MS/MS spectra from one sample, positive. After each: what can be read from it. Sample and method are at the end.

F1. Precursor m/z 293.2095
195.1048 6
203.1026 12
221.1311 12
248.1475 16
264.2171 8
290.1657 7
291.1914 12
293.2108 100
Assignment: Tentative composition C18H29O3+. A better scan would help confirm this. tR 6.0 min.

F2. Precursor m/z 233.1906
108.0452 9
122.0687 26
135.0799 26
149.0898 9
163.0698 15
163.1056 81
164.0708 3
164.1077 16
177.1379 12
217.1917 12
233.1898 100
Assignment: Composition C16H25O+; not identified further. A better scan would help confirm this. tR 6.1 min.

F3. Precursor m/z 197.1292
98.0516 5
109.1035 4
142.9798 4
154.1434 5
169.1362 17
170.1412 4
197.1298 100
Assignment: Tentative composition C10H17N2O2+. A better scan would help confirm this. tR 6.0 min.

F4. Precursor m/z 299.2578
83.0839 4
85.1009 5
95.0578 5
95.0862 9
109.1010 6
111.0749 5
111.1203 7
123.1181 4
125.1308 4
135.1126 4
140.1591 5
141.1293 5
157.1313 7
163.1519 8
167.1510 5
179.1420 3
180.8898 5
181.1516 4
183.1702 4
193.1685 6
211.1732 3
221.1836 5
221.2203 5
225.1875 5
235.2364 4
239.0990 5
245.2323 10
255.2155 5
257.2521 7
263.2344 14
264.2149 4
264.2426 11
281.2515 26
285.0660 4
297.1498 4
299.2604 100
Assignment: Fragments: 263.2344 C18H31O+, 109.1010 C8H13+, 95.0862 C7H11+, 85.1009 C6H13+. Tentative composition C18H35O3+. tR 6.5 min.

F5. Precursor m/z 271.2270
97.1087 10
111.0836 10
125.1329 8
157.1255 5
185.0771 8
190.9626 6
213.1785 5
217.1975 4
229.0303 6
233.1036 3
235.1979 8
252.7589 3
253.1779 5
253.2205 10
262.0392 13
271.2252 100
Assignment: Tentative composition C16H31O3+. A better scan would help confirm this. tR 6.0 min.

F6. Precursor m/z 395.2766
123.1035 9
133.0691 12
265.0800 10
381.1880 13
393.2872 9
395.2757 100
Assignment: Tentative composition C21H40NaO5+. Another ion of the same compound would help confirm this. tR 6.2 min.

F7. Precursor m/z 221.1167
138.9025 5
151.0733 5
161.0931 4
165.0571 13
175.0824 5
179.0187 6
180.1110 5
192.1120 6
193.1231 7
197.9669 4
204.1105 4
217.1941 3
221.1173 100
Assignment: Composition C13H17O3+; not identified further. A better scan would help confirm this. tR 6.0 min.

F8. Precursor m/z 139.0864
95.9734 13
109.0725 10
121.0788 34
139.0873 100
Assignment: Composition C7H11N2O+; not identified further. A better scan would help confirm this. tR 6.4 min.

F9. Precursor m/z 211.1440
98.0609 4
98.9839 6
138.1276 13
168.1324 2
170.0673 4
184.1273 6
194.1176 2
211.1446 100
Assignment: Tentatively Cyclo(proline-leucine), CC(C)CC1NC(=O)C2CCCN2C1=O or a related isomer (C11H18N2O2, [M+H]+). Estimated probability 0.52. tR 6.4 min.
Ranked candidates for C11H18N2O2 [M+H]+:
0.52 Cyclo(proline-leucine), CC(C)CC1NC(=O)C2CCCN2C1=O
0.48 other

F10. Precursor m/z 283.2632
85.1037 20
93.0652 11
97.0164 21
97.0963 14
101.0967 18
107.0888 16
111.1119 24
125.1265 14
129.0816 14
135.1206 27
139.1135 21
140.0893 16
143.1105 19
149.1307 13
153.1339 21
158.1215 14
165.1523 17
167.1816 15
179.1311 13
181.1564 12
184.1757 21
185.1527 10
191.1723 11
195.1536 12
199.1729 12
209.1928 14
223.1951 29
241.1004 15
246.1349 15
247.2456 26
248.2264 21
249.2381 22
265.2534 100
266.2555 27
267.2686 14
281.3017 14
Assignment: Composition C18H35O2+; not identified further. Some main peaks are unassigned, so the spectrum may be mixed. tR 6.4 min.

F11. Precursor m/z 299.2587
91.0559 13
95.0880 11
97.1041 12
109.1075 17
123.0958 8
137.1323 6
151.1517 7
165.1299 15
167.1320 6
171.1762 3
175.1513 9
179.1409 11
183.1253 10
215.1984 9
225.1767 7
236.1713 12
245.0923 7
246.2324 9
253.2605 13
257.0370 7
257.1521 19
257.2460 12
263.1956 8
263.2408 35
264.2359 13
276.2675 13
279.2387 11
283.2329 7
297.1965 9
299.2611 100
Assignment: Composition C18H35O3+; not identified further. A better scan would help confirm this. tR 6.5 min.

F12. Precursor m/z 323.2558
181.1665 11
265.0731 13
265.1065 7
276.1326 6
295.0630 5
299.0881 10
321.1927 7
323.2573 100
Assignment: Tentative composition C20H35O3+. A better scan would help confirm this. tR 6.4 min.

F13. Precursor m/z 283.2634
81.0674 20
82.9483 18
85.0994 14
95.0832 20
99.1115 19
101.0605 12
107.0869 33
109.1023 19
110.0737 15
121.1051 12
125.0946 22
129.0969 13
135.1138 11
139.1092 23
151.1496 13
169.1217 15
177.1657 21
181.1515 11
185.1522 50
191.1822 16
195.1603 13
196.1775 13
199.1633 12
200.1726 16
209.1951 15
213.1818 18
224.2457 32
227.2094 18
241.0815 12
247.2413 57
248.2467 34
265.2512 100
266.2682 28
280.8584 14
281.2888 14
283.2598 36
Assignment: Assigned ions: 265.2512 C18H33O+, 247.2413 C18H31+, 185.1522 C11H21O2+, 107.0869 C8H11+. Composition C18H35O2+; not identified further. tR 6.4 min.

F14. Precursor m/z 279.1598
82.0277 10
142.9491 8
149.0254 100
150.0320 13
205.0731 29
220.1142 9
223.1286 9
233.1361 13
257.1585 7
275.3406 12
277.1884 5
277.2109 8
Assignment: Composition C16H23O4+; not identified further. A better scan would help confirm this. Some main peaks are unassigned, so the spectrum may be mixed. tR 6.3 min.

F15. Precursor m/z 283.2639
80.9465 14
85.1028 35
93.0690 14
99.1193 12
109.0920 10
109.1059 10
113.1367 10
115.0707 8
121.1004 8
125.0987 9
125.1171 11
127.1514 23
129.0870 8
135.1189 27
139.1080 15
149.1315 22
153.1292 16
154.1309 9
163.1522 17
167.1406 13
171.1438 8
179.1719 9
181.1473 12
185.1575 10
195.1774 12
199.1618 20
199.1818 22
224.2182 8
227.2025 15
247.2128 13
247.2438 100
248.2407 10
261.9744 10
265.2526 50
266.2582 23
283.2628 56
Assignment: Composition C18H35O2+; not identified further. tR 6.4 min.

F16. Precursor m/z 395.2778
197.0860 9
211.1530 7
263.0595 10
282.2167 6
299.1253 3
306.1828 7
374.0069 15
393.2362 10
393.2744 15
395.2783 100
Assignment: Tentative composition C21H40NaO5+. Another ion of the same compound would help confirm this. tR 6.2 min.

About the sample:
Organism or sample type: Staphylococcus hominis
Mass spectrometer: maXis
This injection: setting: healthy human skin isolate; extract: methanol; material: bacterial culture supernatant extract; medium: Tryptic Soy Broth
Study: Staphylococcus healthy skin isolates
